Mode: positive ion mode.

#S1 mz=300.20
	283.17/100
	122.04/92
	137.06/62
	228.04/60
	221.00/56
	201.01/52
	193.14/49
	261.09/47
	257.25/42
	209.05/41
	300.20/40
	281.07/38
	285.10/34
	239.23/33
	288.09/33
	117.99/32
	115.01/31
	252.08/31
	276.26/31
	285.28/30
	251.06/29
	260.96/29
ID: Best ion formula, uncertain: C19H26NO2+. Retention time: 2.7 min.

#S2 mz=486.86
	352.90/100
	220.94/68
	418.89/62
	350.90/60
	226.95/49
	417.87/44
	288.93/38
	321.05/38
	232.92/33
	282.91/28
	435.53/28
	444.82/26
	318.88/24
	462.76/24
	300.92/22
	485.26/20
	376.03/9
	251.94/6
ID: Reads as inorganic or metal-containing ion. Confidence 0.65. Retention time: 10.1 min.

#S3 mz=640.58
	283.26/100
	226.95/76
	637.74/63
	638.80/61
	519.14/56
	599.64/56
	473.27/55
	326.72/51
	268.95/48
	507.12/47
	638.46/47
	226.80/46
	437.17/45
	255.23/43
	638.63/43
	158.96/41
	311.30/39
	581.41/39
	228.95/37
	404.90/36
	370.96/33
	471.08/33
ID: Reads as inorganic or metal-containing ion. Confidence 0.65. Retention time: 9.6 min.

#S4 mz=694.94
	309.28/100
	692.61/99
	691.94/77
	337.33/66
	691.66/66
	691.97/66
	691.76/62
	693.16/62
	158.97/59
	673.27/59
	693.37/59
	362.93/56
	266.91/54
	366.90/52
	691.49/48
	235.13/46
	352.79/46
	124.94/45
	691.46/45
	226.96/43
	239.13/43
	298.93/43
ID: Reads as inorganic or metal-containing ion. Confidence 0.65. Retention time: 9.8 min.

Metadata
Organism or sample type: Homo sapiens
Instrument: maXis
Material: skin swab
Dataset: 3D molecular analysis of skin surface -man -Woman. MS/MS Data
